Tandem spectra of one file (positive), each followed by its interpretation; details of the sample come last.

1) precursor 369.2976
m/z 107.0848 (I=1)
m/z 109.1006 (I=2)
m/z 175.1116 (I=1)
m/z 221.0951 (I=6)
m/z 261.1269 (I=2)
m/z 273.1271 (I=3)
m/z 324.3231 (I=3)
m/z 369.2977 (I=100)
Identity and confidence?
Composition C20H42NaO4+; not identified further. This ion alone may not settle the call. RT 10.8 min.

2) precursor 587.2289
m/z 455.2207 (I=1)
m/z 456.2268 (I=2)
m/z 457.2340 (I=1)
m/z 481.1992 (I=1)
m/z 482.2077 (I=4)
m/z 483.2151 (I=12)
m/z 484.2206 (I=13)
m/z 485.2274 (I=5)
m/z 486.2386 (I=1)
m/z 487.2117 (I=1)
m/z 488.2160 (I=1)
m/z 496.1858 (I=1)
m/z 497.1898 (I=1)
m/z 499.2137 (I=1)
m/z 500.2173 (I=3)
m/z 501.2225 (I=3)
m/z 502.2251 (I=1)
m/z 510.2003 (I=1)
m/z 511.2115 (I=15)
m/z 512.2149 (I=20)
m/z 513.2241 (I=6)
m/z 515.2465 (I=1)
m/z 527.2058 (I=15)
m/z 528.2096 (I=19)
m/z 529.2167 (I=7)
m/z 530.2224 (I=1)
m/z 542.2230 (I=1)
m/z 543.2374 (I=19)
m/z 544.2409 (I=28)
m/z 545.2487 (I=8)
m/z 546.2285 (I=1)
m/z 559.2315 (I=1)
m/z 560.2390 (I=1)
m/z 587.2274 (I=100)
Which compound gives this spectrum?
Mass differences fit CO2 to 543.2374, C2H4O2 to 527.2058. RT 10.8 min.

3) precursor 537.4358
m/z 57.0700 (I=29) C4H9+
m/z 59.0488 (I=47) C3H7O+
m/z 71.0851 (I=100) C5H11+
m/z 79.0540 (I=27) C6H7+
m/z 81.0695 (I=53) C6H9+
m/z 83.0854 (I=45) C6H11+
m/z 91.0537 (I=43) C7H7+
m/z 93.0694 (I=38) C7H9+
m/z 95.0852 (I=60) C7H11+
m/z 99.0803 (I=26) C6H11O+
m/z 105.0694 (I=33) C8H9+
m/z 107.0852 (I=28) C8H11+
m/z 109.1010 (I=56) C8H13+
m/z 117.0905 (I=42) C6H13O2+
m/z 119.0854 (I=36) C9H11+
m/z 121.1009 (I=48) C9H13+
m/z 123.1165 (I=31) C9H15+
m/z 131.0848 (I=29) C10H11+
m/z 133.1009 (I=56) C10H13+
m/z 135.1159 (I=60) C10H15+
m/z 145.1018 (I=23)
m/z 147.1164 (I=34) C11H15+
m/z 149.1315 (I=28) C11H17+
m/z 159.1168 (I=42) C12H15+
m/z 161.1321 (I=34) C12H17+
m/z 173.1320 (I=33) C13H17+
m/z 187.0362 (I=26)
m/z 187.1112 (I=24) C13H15O+
m/z 189.1269 (I=31) C13H17O+
m/z 219.1740 (I=38) C15H23O+
m/z 233.1530 (I=35) C15H21O2+
m/z 237.1113 (I=43)
m/z 259.1679 (I=27) C17H23O2+
m/z 445.3450 (I=29)
m/z 463.3575 (I=59)
m/z 519.2520 (I=59)
Identity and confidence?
Ion C29H61O8+, likely [M+H]+ of C29H60O8; structure open. This scan alone may not settle the call. RT 10.8 min.
Chance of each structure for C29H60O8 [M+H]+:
CCCCCCCCOCC(C)OCC(C)OCC(C)OCC(C)OCC(C)OCC(C)OCC(C)O (in silico) (0.10)
not listed (0.90)

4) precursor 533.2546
m/z 505.2607 (I=4)
m/z 506.2629 (I=2)
m/z 515.2429 (I=72) C33H31N4O2+ (H2O lost)
m/z 516.2460 (I=26)
m/z 517.2499 (I=3)
m/z 518.2301 (I=2)
m/z 533.2532 (I=100) C33H33N4O3+ (precursor)
Identity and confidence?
Ion formula probably C33H33N4O3+. RT 10.8 min.

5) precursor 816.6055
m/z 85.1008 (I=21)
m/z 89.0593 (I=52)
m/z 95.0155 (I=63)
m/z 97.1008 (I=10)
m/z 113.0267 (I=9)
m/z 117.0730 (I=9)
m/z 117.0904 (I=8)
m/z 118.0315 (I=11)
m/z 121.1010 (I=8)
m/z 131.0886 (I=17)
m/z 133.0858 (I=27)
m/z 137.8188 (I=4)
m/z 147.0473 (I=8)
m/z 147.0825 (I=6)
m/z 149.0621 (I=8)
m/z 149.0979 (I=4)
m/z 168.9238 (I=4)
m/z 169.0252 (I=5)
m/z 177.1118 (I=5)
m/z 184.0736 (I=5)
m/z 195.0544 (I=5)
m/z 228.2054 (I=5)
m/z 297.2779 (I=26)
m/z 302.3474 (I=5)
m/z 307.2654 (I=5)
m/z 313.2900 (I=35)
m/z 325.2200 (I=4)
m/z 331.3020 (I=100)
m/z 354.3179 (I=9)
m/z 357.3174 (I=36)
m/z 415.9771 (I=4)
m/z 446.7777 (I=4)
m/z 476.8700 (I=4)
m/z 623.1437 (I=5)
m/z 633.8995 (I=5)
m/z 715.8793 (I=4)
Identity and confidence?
Low-mass fragments fit 133.0858 C6H13O3+, 121.1010 C9H13+, 117.0904 C6H13O2+, 97.1008 C7H13+, 89.0593 C4H9O2+, 85.1008 C6H13+. Possible markers: 133.0858 (polyethylene glycol unit), 89.0593 (polyethylene glycol unit). RT 10.9 min.

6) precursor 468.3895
m/z 60.9243 (I=11)
m/z 62.0297 (I=9)
m/z 71.0857 (I=27) C5H11+
m/z 85.1014 (I=23) C6H13+
m/z 89.0592 (I=92)
m/z 98.0731 (I=11)
m/z 109.1017 (I=12) C8H13+
m/z 118.8416 (I=14)
m/z 133.0856 (I=100)
m/z 136.1544 (I=11)
m/z 144.9620 (I=12)
m/z 177.1120 (I=22)
m/z 185.1270 (I=12)
m/z 195.1230 (I=18)
m/z 240.2554 (I=13)
m/z 273.9818 (I=11)
m/z 277.9996 (I=11)
m/z 283.1770 (I=12)
m/z 408.2927 (I=11)
m/z 450.3503 (I=11)
m/z 453.1343 (I=21)
m/z 454.1365 (I=19)
Annotation?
Ion formula probably C24H54NO7+. RT 10.9 min.
Chance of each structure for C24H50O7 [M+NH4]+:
Hexaethylene glycol monododecyl ether, CCCCCCCCCCCCOCCOCCOCCOCCOCCOCCO (0.31)
not listed (0.69)

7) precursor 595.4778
m/z 57.0332 (I=4) C3H5O+
m/z 57.0696 (I=34) C4H9+
m/z 59.0488 (I=47) C3H7O+
m/z 69.0696 (I=6) C5H9+
m/z 71.0852 (I=100) C5H11+
m/z 81.0694 (I=5) C6H9+
m/z 83.0850 (I=9) C6H11+
m/z 85.1004 (I=6) C6H13+
m/z 89.0596 (I=11)
m/z 90.0545 (I=6)
m/z 95.0853 (I=6) C7H11+
m/z 97.1008 (I=11) C7H13+
m/z 99.0793 (I=5) C6H11O+
m/z 101.0953 (I=6) C6H13O+
m/z 111.1160 (I=6) C8H15+
m/z 113.1315 (I=9) C8H17+
m/z 115.0745 (I=7) C6H11O2+
m/z 117.0905 (I=48) C6H13O2+
m/z 121.1001 (I=5) C9H13+
m/z 124.9983 (I=5)
m/z 133.0858 (I=22)
m/z 133.1001 (I=10) C10H13+
m/z 137.0582 (I=5) C8H9O2+
m/z 145.1004 (I=5) C11H13+
m/z 149.0950 (I=6) C10H13O+
m/z 171.1726 (I=6)
m/z 173.0957 (I=5) C12H13O+
m/z 207.1373 (I=4) C13H19O2+
m/z 219.1726 (I=5) C15H23O+
m/z 221.1530 (I=5) C14H21O2+
m/z 231.0622 (I=50)
m/z 271.1677 (I=5) C18H23O2+
m/z 535.2527 (I=6)
m/z 562.2501 (I=4)
m/z 564.2592 (I=4)
m/z 580.2590 (I=7)
Annotation?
Ion C32H67O9+, likely [M+H]+ of C32H66O9; structure open. RT 11.0 min.

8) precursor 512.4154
m/z 57.0696 (I=8) C4H9+
m/z 71.0851 (I=16) C5H11+
m/z 73.0644 (I=6) C4H9O+
m/z 83.0852 (I=3)
m/z 85.1007 (I=19) C6H13+
m/z 87.0436 (I=4)
m/z 89.0592 (I=100) C4H9O2+
m/z 97.1007 (I=4) C7H13+
m/z 99.1166 (I=3)
m/z 107.0700 (I=5) C4H11O3+
m/z 111.1163 (I=3)
m/z 117.0905 (I=6) C6H13O2+
m/z 130.0860 (I=4)
m/z 133.0855 (I=87) C6H13O3+
m/z 134.0892 (I=3)
m/z 151.0960 (I=2)
m/z 169.1949 (I=3)
m/z 177.1114 (I=26) C8H17O4+
m/z 178.1156 (I=2)
m/z 195.1231 (I=2)
m/z 239.1485 (I=3)
m/z 256.2632 (I=2)
m/z 257.2472 (I=4) C16H33O2+
m/z 283.1753 (I=3)
m/z 283.2633 (I=3)
m/z 327.2011 (I=5) C14H31O8+
m/z 498.2052 (I=2)
Annotation?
Tentatively Dodecylheptaglycol, CCCCCCCCCCCCOCCOCCOCCOCCOCCOCCOCCO or a related isomer (C26H54O8, [M+NH4]+). Likely class: Organooxygen compounds. RT 11.0 min.
Chance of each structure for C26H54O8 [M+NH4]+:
Dodecylheptaglycol, CCCCCCCCCCCCOCCOCCOCCOCCOCCOCCOCCO (0.68)
not listed (0.32)

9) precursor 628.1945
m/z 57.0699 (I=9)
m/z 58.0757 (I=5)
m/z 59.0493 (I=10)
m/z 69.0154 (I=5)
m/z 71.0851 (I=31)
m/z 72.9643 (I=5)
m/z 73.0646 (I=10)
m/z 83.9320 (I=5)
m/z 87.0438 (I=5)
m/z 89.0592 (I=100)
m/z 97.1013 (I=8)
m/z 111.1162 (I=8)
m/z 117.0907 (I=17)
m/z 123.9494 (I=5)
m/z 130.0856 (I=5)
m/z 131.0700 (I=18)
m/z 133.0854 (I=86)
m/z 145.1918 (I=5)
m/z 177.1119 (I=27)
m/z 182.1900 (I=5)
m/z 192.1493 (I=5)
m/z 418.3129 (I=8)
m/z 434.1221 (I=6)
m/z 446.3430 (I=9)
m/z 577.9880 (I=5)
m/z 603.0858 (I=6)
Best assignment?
Low-mass fragments fit 133.0854 C6H13O3+, 131.0700 C6H11O3+, 130.0856 C6H12NO2+, 117.0907 C6H13O2+, 111.1162 C8H15+, 97.1013 C7H13+, 89.0592 C4H9O2+, 87.0438 C4H7O2+, 73.0646 C4H9O+, 71.0851 C5H11+, 59.0493 C3H7O+, 57.0699 C4H9+. Possible markers: 133.0854 (polyethylene glycol unit), 89.0592 (polyethylene glycol unit). RT 11.0 min.

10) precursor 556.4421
m/z 57.0702 (I=7) C4H9+
m/z 71.0851 (I=18) C5H11+
m/z 73.0643 (I=4) C4H9O+
m/z 85.1007 (I=17) C6H13+
m/z 87.0436 (I=5) C4H7O2+
m/z 89.0592 (I=100) C4H9O2+
m/z 97.1007 (I=4) C7H13+
m/z 99.1164 (I=3)
m/z 107.0698 (I=6) C4H11O3+
m/z 111.1163 (I=4)
m/z 113.1320 (I=2)
m/z 117.0905 (I=7) C6H13O2+
m/z 130.0856 (I=5)
m/z 133.0854 (I=88) C6H13O3+
m/z 151.0966 (I=2)
m/z 169.1945 (I=3)
m/z 177.1116 (I=24) C8H17O4+
m/z 257.2468 (I=4)
m/z 283.1752 (I=2)
m/z 371.2264 (I=3)
m/z 529.2211 (I=6)
What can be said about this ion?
Tentatively Octaethylene glycol monododecyl ether, CCCCCCCCCCCCOCCOCCOCCOCCOCCOCCOCCOCCO or a related isomer (C28H58O9, [M+NH4]+). RT 11.0 min.
Chance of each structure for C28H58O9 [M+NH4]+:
Octaethylene glycol monododecyl ether, CCCCCCCCCCCCOCCOCCOCCOCCOCCOCCOCCOCCO (0.57)
not listed (0.43)

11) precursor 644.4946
m/z 57.0696 (I=9) C4H9+
m/z 71.0852 (I=16) C5H11+
m/z 73.0644 (I=6) C4H9O+
m/z 85.1008 (I=18) C6H13+
m/z 87.0437 (I=9) C4H7O2+
m/z 89.0593 (I=100) C4H9O2+
m/z 90.0625 (I=4)
m/z 97.1008 (I=4)
m/z 99.1164 (I=3)
m/z 107.0699 (I=6) C4H11O3+
m/z 111.1162 (I=3)
m/z 113.1322 (I=2)
m/z 117.0907 (I=8) C6H13O2+
m/z 130.0858 (I=4)
m/z 131.0700 (I=4)
m/z 133.0856 (I=81) C6H13O3+
m/z 134.0890 (I=5)
m/z 149.1168 (I=2)
m/z 169.1948 (I=3)
m/z 177.1119 (I=20) C8H17O4+
m/z 257.2460 (I=3)
Identity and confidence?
Tentatively CCCCCCCCCCCCOCCOCCOCCOCCOCCOCCOCCOCCOCCOCCO or a related isomer (C32H66O11, [M+NH4]+). RT 11.0 min.
Chance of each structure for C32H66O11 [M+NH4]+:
CCCCCCCCCCCCOCCOCCOCCOCCOCCOCCOCCOCCOCCOCCO (0.53)
not listed (0.47)

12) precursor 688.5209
m/z 57.0695 (I=8) C4H9+
m/z 69.0698 (I=2)
m/z 71.0851 (I=15) C5H11+
m/z 73.0644 (I=7) C4H9O+
m/z 83.0850 (I=2)
m/z 85.1007 (I=17) C6H13+
m/z 87.0437 (I=9) C4H7O2+
m/z 89.0592 (I=100) C4H9O2+
m/z 97.1003 (I=3)
m/z 99.1163 (I=3)
m/z 107.0696 (I=7) C4H11O3+
m/z 111.1162 (I=4)
m/z 117.0905 (I=11) C6H13O2+
m/z 130.0859 (I=5)
m/z 131.0706 (I=3)
m/z 133.0854 (I=81) C6H13O3+
m/z 169.1949 (I=3)
m/z 175.0962 (I=2)
m/z 177.1117 (I=21) C8H17O4+
m/z 257.2462 (I=3)
What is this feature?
Tentatively CCCCCCCCCCCCOCCOCCOCCOCCOCCOCCOCCOCCOCCOCCOCCO or a related isomer (C34H70O12, [M+NH4]+). RT 11.0 min.
Chance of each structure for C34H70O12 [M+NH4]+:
CCCCCCCCCCCCOCCOCCOCCOCCOCCOCCOCCOCCOCCOCCOCCO (0.56)
not listed (0.44)

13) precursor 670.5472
m/z 57.0695 (I=27) C4H9+
m/z 59.0488 (I=45) C3H7O+
m/z 69.0697 (I=5) C5H9+
m/z 71.0851 (I=100) C5H11+
m/z 76.9113 (I=2)
m/z 83.0852 (I=7) C6H11+
m/z 85.1006 (I=2)
m/z 89.0593 (I=4)
m/z 97.1007 (I=10) C7H13+
m/z 99.0798 (I=4)
m/z 101.0956 (I=9) C6H13O+
m/z 111.1162 (I=6) C8H15+
m/z 113.1321 (I=16) C8H17+
m/z 115.0747 (I=5) C6H11O2+
m/z 117.0905 (I=64) C6H13O2+
m/z 133.0852 (I=2)
m/z 153.1636 (I=2)
m/z 157.1228 (I=2)
m/z 160.8404 (I=2)
m/z 168.1265 (I=2)
m/z 171.1736 (I=6) C11H23O+
m/z 175.1323 (I=7) C9H19O3+
m/z 181.8918 (I=2)
m/z 229.2155 (I=3)
m/z 233.1733 (I=6) C12H25O4+
m/z 278.9822 (I=3)
m/z 309.2238 (I=2)
m/z 404.9723 (I=2)
m/z 515.7257 (I=2)
m/z 547.2725 (I=3)
m/z 596.2948 (I=9)
What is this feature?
Ion C35H76NO10+, likely [M+NH4]+ of C35H72O10; structure open. RT 11.1 min.
Chance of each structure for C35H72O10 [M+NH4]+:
CCCCCCCCOCC(C)OCC(C)OCC(C)OCC(C)OCC(C)OCC(C)OCC(C)OCC(C)OCC(C)O (in silico) (0.16)
not listed (0.84)

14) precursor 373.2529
m/z 123.0798 (I=4) C8H11O+
m/z 261.1265 (I=4) C19H17O+
m/z 289.1581 (I=5) C21H21O+ (C6H12 lost)
m/z 357.2186 (I=6)
m/z 373.2507 (I=100) C27H33O+ (precursor)
Which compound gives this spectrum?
Composition C27H33O+; not identified further. This scan alone may not settle the call. RT 11.2 min.

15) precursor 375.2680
m/z 57.0700 (I=2) C4H9+
m/z 69.0693 (I=3) C5H9+
m/z 71.0856 (I=3) C5H11+
m/z 81.0697 (I=3) C6H9+
m/z 83.0850 (I=4) C6H11+
m/z 91.0542 (I=2) C7H7+
m/z 95.0854 (I=2) C7H11+
m/z 105.0694 (I=3) C8H9+
m/z 107.0859 (I=1) C8H11+
m/z 109.1009 (I=4) C8H13+
m/z 123.1168 (I=2) C9H15+
m/z 137.1325 (I=1) C10H17+
m/z 149.1324 (I=2) C11H17+
m/z 161.1323 (I=1) C12H17+
m/z 171.0797 (I=10) C12H11O+
m/z 173.0962 (I=3) C12H13O+
m/z 185.0963 (I=2) C13H13O+
m/z 199.1125 (I=2)
m/z 221.0951 (I=4) C16H13O+
m/z 221.1337 (I=3)
m/z 225.1264 (I=6) C16H17O+
m/z 227.1422 (I=2) C16H19O+
m/z 235.1134 (I=2)
m/z 237.1271 (I=2) C17H17O+
m/z 239.1420 (I=7) C17H19O+
m/z 245.1320 (I=2) C19H17+
m/z 249.1281 (I=3)
m/z 263.1416 (I=11) C19H19O+
m/z 265.1578 (I=5) C19H21O+
m/z 283.2046 (I=2) C20H27O+ (C7H8 lost)
m/z 291.1744 (I=2)
m/z 319.2042 (I=2) C23H27O+ (C4H8 lost)
m/z 347.2722 (I=2) C26H35+ (CO lost)
m/z 357.2569 (I=2) C27H33+ (H2O lost)
m/z 360.2437 (I=5) C26H32O+•
m/z 375.2673 (I=100) C27H35O+ (precursor)
Which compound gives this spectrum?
Ion formula probably C27H35O+. This scan alone may not settle the call. RT 11.3 min.

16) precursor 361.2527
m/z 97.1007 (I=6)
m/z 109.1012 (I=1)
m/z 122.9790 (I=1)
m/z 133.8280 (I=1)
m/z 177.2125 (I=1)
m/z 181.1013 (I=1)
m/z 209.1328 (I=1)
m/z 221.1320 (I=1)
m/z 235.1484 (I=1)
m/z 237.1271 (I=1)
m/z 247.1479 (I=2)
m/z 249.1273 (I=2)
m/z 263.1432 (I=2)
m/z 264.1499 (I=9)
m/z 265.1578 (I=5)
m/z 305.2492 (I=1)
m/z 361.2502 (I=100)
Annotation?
Tentative formulas, best first: C26H33O+, score 0.90. Assuming C26H33O+: main product ions: 265.1578 C19H21O+, 249.1273 C18H17O+, 247.1479 C19H19+, 237.1271 C17H17O+, 221.1320 C17H17+, 181.1013 C14H13+, 109.1012 C8H13+, 97.1007 C7H13+. RT 11.3 min.

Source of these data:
Source given for the study: environmental samples
Acquired on: LTQ Orbitrap Elite
Study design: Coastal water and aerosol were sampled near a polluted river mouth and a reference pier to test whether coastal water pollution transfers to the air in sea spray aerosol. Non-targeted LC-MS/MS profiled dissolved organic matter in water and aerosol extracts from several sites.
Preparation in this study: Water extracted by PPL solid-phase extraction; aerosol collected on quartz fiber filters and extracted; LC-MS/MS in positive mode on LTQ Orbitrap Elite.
Setting: surf zone
Latitude and longitude as deposited: 32.58 N, 117.13 W
Site: Imperial Beach
Method: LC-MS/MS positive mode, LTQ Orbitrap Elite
Extract: PPL solid-phase extraction
Material: seawater or river water
Study: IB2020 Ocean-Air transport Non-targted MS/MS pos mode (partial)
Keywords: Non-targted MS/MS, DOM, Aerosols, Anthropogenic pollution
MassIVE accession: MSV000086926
